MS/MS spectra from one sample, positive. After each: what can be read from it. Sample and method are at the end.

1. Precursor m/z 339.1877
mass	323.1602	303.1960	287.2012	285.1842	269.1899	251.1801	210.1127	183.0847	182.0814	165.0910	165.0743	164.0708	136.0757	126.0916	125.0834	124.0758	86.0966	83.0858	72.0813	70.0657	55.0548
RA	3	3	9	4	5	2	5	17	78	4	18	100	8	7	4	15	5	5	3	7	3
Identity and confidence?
Tentative formulas, best first: C12H27N4O7+ (score 0.09, explains 83%). Small ions: 86.0966 C5H12N+, 70.0657 C4H8N+. It comes off at 170 s.

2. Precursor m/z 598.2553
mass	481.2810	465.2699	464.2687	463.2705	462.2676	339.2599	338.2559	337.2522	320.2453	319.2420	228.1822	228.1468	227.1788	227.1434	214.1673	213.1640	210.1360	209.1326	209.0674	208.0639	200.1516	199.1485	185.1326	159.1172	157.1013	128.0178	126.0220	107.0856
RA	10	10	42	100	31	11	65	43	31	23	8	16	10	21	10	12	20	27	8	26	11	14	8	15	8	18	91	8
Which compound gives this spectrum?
Small ions: 159.1172 C12H15+, 157.1013 C12H13+, 107.0856 C8H11+. It comes off at 180 s.

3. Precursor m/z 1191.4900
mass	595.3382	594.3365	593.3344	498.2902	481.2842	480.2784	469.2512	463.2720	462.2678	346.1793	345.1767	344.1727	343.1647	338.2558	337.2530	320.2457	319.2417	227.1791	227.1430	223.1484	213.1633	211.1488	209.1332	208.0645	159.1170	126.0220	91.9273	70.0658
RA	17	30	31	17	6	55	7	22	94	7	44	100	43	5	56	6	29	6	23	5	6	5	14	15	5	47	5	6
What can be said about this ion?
Small ions: 159.1170 C12H15+, 70.0658 C4H8N+. It comes off at 194 s.

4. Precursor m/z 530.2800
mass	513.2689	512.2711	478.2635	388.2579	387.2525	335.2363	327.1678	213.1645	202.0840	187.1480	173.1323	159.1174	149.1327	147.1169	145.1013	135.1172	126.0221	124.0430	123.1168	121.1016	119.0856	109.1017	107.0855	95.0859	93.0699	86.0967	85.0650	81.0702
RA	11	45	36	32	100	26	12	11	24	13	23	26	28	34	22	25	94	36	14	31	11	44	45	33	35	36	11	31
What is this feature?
Ion formula probably C26H44NO8S+. It comes off at 205 s.
Peaks: 512.2711 = C26H42NO7S+; 387.2525 = C24H35O4+; 335.2363 = C24H31O+; 327.1678 = C16H25NO6+•; 213.1645 = C16H21+; 187.1480 = C14H19+; 173.1323 = C13H17+; 159.1174 = C12H15+; 149.1327 = C11H17+; 147.1169 = C11H15+; 145.1013 = C11H13+; 135.1172 = C10H15+; 126.0221 = C2H8NO3S+; 124.0430 = C3H10NO2S+; 123.1168 = C9H15+; 121.1016 = C9H13+; 119.0856 = C9H11+; 109.1017 = C8H13+; 107.0855 = C8H11+; 95.0859 = C7H11+; 93.0699 = C7H9+; 86.0967 = C5H12N+; 85.0650 = C5H9O+; 81.0702 = C6H9+

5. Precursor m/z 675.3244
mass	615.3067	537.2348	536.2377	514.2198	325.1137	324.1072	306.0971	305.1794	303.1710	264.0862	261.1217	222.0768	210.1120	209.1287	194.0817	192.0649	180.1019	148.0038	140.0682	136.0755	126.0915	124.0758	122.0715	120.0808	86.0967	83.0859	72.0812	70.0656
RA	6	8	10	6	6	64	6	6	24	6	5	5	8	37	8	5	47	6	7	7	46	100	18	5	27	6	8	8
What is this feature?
Small ions: 86.0967 C5H12N+, 83.0859 C6H11+, 72.0812 C4H10N+, 70.0656 C4H8N+. It comes off at 206 s.

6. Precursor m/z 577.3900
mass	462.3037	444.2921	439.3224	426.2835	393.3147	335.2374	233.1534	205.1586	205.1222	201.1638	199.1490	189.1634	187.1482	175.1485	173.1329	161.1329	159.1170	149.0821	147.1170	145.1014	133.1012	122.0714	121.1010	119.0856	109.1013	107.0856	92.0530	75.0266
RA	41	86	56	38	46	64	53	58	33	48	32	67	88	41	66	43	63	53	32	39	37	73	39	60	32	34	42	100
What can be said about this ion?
Small ions: 173.1329 C13H17+, 161.1329 C12H17+, 159.1170 C12H15+, 147.1170 C11H15+, 145.1014 C11H13+, 133.1012 C10H13+, 121.1010 C9H13+, 119.0856 C9H11+, 109.1013 C8H13+, 107.0856 C8H11+. It comes off at 228 s.

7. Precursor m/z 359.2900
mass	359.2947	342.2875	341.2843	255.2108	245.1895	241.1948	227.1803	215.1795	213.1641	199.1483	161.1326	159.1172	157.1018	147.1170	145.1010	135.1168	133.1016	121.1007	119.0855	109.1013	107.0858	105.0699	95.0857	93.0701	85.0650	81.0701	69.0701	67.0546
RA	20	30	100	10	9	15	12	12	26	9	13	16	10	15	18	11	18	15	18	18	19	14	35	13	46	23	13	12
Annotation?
Small ions: 159.1172 C12H15+, 157.1018 C12H13+, 147.1170 C11H15+, 145.1010 C11H13+, 135.1168 C10H15+, 133.1016 C10H13+, 121.1007 C9H13+, 119.0855 C9H11+, 109.1013 C8H13+, 107.0858 C8H11+, 105.0699 C8H9+, 95.0857 C7H11+, 93.0701 C7H9+, 81.0701 C6H9+, 69.0701 C5H9+, 67.0546 C5H7+. It comes off at 230 s.

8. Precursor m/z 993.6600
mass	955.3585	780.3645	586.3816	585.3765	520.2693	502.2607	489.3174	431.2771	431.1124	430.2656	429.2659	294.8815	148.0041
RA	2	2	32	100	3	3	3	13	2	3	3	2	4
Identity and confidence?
Ion formula probably C48H97O20+. This ion alone may not settle the call. It comes off at 237 s.

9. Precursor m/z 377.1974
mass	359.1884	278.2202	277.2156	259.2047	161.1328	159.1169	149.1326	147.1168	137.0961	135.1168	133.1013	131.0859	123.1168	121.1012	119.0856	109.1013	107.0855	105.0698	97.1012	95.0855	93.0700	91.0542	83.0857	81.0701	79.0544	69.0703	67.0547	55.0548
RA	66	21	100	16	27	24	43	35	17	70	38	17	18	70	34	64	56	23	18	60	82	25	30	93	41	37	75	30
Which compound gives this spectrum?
Ion formula probably C18H33O6S+. This ion alone may not settle the call. It comes off at 237 s.
Peaks: 359.1884 = C18H31O5S+; 277.2156 = C18H29O2+; 161.1328 = C12H17+; 159.1169 = C12H15+; 149.1326 = C11H17+; 147.1168 = C11H15+; 137.0961 = C9H13O+; 135.1168 = C10H15+; 133.1013 = C10H13+; 131.0859 = C10H11+; 123.1168 = C9H15+; 121.1012 = C9H13+; 119.0856 = C9H11+; 109.1013 = C8H13+; 107.0855 = C8H11+; 105.0698 = C8H9+; 97.1012 = C7H13+; 95.0855 = C7H11+; 93.0700 = C7H9+; 91.0542 = C7H7+; 83.0857 = C6H11+; 81.0701 = C6H9+; 79.0544 = C6H7+; 69.0703 = C5H9+; 67.0547 = C5H7+; 55.0548 = C4H7+

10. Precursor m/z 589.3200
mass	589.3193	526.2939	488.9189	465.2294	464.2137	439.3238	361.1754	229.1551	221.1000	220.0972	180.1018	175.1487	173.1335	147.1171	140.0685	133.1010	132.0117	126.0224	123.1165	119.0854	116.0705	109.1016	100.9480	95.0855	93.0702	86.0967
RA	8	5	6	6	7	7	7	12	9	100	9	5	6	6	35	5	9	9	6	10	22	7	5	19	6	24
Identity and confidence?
Small ions: 173.1335 C13H17+, 147.1171 C11H15+, 123.1165 C9H15+, 119.0854 C9H11+, 116.0705 C5H10NO2+, 109.1016 C8H13+, 95.0855 C7H11+, 93.0702 C7H9+, 86.0967 C5H12N+. It comes off at 246 s.

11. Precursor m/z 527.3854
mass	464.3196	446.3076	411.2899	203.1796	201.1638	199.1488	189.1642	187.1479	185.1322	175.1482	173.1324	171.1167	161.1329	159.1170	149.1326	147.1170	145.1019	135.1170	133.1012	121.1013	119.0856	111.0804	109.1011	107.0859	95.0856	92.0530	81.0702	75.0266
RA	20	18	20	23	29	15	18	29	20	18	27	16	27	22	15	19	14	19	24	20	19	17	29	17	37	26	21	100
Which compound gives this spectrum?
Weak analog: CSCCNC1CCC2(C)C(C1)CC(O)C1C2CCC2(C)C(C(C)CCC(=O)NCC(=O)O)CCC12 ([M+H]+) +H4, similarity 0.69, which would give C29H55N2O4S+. Small ions: 173.1324 C13H17+, 171.1167 C13H15+, 161.1329 C12H17+, 159.1170 C12H15+, 149.1326 C11H17+, 147.1170 C11H15+, 145.1019 C11H13+, 135.1170 C10H15+, 133.1012 C10H13+, 121.1013 C9H13+, 119.0856 C9H11+, 109.1011 C8H13+, 107.0859 C8H11+, 95.0856 C7H11+, 81.0702 C6H9+. It comes off at 254 s.

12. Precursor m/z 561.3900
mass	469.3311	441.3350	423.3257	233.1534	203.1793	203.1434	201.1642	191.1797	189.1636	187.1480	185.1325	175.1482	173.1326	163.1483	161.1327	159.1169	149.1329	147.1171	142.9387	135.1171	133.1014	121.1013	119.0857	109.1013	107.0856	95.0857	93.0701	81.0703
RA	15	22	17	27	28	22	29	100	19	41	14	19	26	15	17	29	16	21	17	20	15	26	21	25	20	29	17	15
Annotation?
Tentative formulas, best first: C30H58O7P+ (score 0.35, explains 100%); C32H53N2O6+ (score 0.26, explains 100%); C37H53O4+ (score 0.08, explains 100%). Small ions: 173.1326 C13H17+, 163.1483 C12H19+, 161.1327 C12H17+, 159.1169 C12H15+, 149.1329 C11H17+, 147.1171 C11H15+, 135.1171 C10H15+, 133.1014 C10H13+, 121.1013 C9H13+, 119.0857 C9H11+, 109.1013 C8H13+, 107.0856 C8H11+, 95.0857 C7H11+, 93.0701 C7H9+, 81.0703 C6H9+. It comes off at 262 s.

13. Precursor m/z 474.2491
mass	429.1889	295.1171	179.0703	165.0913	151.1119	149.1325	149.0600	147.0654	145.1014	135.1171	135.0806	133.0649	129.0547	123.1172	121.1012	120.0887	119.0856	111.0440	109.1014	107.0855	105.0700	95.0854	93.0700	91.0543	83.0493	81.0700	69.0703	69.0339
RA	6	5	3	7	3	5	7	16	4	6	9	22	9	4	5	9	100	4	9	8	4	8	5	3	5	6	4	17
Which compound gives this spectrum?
Tentative formulas, best first: C26H36NO7+ (score 0.51, explains 95%). Assuming C26H36NO7+: main product ions: 429.1889 C24H29O7+, 295.1171 C15H19O6+, 165.0913 C10H13O2+, 149.1325 C11H17+, 149.0600 C9H9O2+, 147.0654 C6H11O4+, 145.1014 C11H13+, 135.1171 C10H15+, 135.0806 C9H11O+, 133.0649 C9H9O+, 129.0547 C6H9O3+, 121.1012 C9H13+, 119.0856 C9H11+, 111.0440 C6H7O2+, 109.1014 C8H13+, 107.0855 C8H11+, 105.0700 C8H9+, 95.0854 C7H11+, 93.0700 C7H9+, 83.0493 C5H7O+, 81.0700 C6H9+, 69.0339 C4H5O+. It comes off at 263 s.

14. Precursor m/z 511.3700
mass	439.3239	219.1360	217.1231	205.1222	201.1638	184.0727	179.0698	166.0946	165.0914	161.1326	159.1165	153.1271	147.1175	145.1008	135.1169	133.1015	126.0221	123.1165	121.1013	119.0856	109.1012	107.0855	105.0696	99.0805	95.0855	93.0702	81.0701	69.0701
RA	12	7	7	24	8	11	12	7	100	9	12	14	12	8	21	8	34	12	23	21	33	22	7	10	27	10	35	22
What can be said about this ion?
Small ions: 161.1326 C12H17+, 159.1165 C12H15+, 147.1175 C11H15+, 145.1008 C11H13+, 135.1169 C10H15+, 133.1015 C10H13+, 123.1165 C9H15+, 121.1013 C9H13+, 119.0856 C9H11+, 109.1012 C8H13+, 107.0855 C8H11+, 105.0696 C8H9+, 95.0855 C7H11+, 93.0702 C7H9+, 81.0701 C6H9+, 69.0701 C5H9+. It comes off at 264 s.

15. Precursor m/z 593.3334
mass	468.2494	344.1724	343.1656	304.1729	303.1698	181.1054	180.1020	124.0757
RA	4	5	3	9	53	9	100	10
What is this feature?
[M+H]+ of C33H44N4O6; best candidate, uncertain: Urobilinogen, CCC1=C(C)C(Cc2[nH]c(Cc3[nH]c(CC4NC(=O)C(C)=C4CC)c(C)c3CCC(=O)O)c(CCC(=O)O)c2C)NC1=O. Likely class: Tetrapyrroles and derivatives. It comes off at 273 s.
Peaks: 468.2494 = C26H34N3O5+; 303.1698 = C17H23N2O3+; 180.1020 = C10H14NO2+; 124.0757 = C7H10NO+
Chance of each structure for C33H44N4O6 [M+H]+: Urobilinogen, CCC1=C(C)C(Cc2[nH]c(Cc3[nH]c(CC4NC(=O)C(C)=C4CC)c(C)c3CCC(=O)O)c(CCC(=O)O)c2C)NC1=O: 0.65; CCC1=C(C)C(Cc2[nH]c(Cc3[nH]c(CC4NC(=O)C(CC)=C4C)c(C)c3CCC(=O)O)c(CCC(=O)O)c2C)NC1=O: 0.06; other: 0.29

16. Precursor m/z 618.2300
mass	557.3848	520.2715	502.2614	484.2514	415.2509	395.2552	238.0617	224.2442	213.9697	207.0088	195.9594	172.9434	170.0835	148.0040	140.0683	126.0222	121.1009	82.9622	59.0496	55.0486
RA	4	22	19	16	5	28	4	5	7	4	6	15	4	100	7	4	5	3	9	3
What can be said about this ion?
Small ions: 121.1009 C9H13+, 59.0496 C3H7O+. It comes off at 283 s.

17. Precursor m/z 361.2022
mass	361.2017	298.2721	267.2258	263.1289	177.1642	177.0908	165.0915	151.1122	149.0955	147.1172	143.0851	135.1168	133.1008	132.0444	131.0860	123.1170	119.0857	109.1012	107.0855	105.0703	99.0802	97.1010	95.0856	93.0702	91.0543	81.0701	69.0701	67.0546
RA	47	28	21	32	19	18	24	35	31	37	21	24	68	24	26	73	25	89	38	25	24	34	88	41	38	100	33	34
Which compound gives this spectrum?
Tentative formulas, best first: C21H29O5+ (score 0.39, explains 92%); C22H25N4O+ (score 0.20, explains 96%). Small ions: 147.1172 C11H15+, 143.0851 C11H11+, 135.1168 C10H15+, 133.1008 C10H13+, 131.0860 C10H11+, 123.1170 C9H15+, 119.0857 C9H11+, 109.1012 C8H13+, 107.0855 C8H11+, 105.0703 C8H9+, 97.1010 C7H13+, 95.0856 C7H11+, 93.0702 C7H9+, 91.0543 C7H7+, 81.0701 C6H9+, 69.0701 C5H9+, 67.0546 C5H7+. It comes off at 284 s.

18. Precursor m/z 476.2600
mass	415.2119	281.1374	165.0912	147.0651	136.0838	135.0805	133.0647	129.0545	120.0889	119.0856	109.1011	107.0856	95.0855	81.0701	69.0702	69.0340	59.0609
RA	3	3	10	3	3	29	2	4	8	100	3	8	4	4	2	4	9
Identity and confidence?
Small ions: 119.0856 C9H11+, 107.0856 C8H11+, 59.0609 C2H7N2+. It comes off at 291 s.

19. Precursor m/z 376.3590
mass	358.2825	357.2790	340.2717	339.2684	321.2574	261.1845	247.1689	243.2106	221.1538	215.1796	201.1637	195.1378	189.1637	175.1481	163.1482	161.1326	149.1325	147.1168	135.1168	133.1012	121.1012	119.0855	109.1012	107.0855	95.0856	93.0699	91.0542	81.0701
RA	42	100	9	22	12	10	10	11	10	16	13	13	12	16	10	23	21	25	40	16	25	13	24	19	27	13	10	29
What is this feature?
Ion formula C25H46NO+; adduct and structure open. This scan alone may not settle the call. It comes off at 296 s.
Peaks: 201.1637 = C15H21+; 189.1637 = C14H21+; 175.1481 = C13H19+; 163.1482 = C12H19+; 161.1326 = C12H17+; 149.1325 = C11H17+; 147.1168 = C11H15+; 135.1168 = C10H15+; 133.1012 = C10H13+; 121.1012 = C9H13+; 119.0855 = C9H11+; 109.1012 = C8H13+; 107.0855 = C8H11+; 95.0856 = C7H11+; 93.0699 = C7H9+; 91.0542 = C7H7+; 81.0701 = C6H9+

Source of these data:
Sample origin: Mus musculus
Acquired on: Q Exactive
Preparation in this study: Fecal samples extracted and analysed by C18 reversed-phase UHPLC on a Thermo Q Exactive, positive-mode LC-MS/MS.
Sample metadata: material: feces; medium: high-fat diet; treatment: control (no sleep disruption); time: day 4 of sleep disruption; latitude and longitude as deposited: 42.06 N, 87.67 W; strain: C57BL/6N; method: C18 RP UHPLC, Q Exactive, positive mode
Title: ONR MouseStudy
